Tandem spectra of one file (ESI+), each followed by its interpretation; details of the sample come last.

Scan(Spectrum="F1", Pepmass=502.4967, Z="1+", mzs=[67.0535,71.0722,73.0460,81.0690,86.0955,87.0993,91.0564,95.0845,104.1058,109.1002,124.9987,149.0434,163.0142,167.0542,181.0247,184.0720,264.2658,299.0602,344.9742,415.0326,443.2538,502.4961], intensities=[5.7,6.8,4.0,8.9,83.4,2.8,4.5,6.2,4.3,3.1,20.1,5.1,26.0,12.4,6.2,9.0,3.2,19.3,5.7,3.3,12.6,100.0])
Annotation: Ion C34H64NO+, likely [M+H-2H2O]+ of C34H67NO3; structure open. Eluted at 848 s.

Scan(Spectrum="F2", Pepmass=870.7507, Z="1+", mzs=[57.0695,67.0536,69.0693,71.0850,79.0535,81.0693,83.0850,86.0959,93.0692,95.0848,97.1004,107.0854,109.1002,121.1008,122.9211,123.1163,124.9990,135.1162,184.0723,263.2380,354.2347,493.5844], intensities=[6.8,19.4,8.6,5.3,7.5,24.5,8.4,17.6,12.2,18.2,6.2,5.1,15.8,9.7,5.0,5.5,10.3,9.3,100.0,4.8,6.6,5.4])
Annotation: Fragments with one fitting formula: 135.1162 C10H15+, 123.1163 C9H15+, 121.1008 C9H13+, 109.1002 C8H13+, 97.1004 C7H13+, 95.0848 C7H11+, 93.0692 C7H9+, 86.0959 C5H12N+, 83.0850 C6H11+, 81.0693 C6H9+, 79.0535 C6H7+, 71.0850 C5H11+, 69.0693 C5H9+, 67.0536 C5H7+, 57.0695 C4H9+. Eluted at 859 s.

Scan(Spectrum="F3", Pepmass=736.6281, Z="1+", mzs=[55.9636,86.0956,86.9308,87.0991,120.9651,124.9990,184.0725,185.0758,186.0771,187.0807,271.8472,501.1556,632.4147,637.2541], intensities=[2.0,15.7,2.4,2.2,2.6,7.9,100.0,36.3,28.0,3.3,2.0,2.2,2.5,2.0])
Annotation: Fragments with one fitting formula: 86.0956 C5H12N+. Formula candidates: C40H87N3O6P+ (66% of fragment height). Eluted at 897 s.

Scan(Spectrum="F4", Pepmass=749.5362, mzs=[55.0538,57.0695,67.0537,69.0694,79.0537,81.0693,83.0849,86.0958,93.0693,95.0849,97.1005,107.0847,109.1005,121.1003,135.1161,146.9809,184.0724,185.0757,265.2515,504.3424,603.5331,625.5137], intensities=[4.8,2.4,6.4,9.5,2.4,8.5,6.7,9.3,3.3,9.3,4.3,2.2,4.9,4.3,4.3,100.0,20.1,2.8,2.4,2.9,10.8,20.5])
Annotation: Fragments with one fitting formula: 95.0849 C7H11+, 86.0958 C5H12N+, 83.0849 C6H11+, 81.0693 C6H9+, 69.0694 C5H9+, 67.0537 C5H7+. Eluted at 902 s.

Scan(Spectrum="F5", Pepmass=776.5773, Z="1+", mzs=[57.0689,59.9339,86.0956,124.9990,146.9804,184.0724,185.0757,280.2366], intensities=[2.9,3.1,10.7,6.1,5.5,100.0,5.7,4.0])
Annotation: Ion C42H83NO9P+, likely [M+H]+ of C42H82NO9P; structure open. Class: Glycerophospholipids. Estimated probability 0.84. Eluted at 906 s.
Assigned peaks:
- 86.0956 C5H12N+
- 124.9990 C2H6O4P+
- 184.0724 C5H15NO4P+

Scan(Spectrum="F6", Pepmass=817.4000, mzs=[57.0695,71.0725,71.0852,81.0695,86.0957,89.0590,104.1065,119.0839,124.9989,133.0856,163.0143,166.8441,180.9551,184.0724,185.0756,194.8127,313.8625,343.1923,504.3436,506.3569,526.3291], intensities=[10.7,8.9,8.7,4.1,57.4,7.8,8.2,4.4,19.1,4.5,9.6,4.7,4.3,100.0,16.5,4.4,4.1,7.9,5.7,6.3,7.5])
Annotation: Fragments with one fitting formula: 104.1065 C5H14NO+, 89.0590 C4H9O2+, 86.0957 C5H12N+, 71.0852 C5H11+, 57.0695 C4H9+. Eluted at 910 s.

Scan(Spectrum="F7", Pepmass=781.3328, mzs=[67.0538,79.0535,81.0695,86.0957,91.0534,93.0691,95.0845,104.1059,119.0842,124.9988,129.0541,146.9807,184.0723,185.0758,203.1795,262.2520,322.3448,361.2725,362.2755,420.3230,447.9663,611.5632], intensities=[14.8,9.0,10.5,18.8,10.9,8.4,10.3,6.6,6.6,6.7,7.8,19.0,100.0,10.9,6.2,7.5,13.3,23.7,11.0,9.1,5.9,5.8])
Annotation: Fragments with one fitting formula: 129.0541 C6H9O3+, 119.0842 C9H11+, 104.1059 C5H14NO+, 95.0845 C7H11+, 93.0691 C7H9+, 91.0534 C7H7+, 86.0957 C5H12N+, 81.0695 C6H9+, 79.0535 C6H7+, 67.0538 C5H7+. Eluted at 932 s.

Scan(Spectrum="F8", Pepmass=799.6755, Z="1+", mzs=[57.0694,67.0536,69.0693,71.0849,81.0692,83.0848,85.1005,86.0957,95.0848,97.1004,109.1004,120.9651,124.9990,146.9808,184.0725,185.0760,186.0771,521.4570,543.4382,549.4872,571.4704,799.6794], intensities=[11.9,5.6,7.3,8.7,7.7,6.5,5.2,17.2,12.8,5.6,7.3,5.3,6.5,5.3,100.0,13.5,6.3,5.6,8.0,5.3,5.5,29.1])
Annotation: Fragments with one fitting formula: 109.1004 C8H13+, 97.1004 C7H13+, 95.0848 C7H11+, 86.0957 C5H12N+, 85.1005 C6H13+, 83.0848 C6H11+, 81.0692 C6H9+, 71.0849 C5H11+, 69.0693 C5H9+, 67.0536 C5H7+, 57.0694 C4H9+. Eluted at 959 s.

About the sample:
Organism or sample type: Homo sapiens
Instrument: Orbitrap Fusion Lumos
Run details: extract: cold ethanol protein precipitation; material: plasma (NIST RM 8231 suite); group: suite 2 material B; method: C18 HSS T3, positive mode
Project: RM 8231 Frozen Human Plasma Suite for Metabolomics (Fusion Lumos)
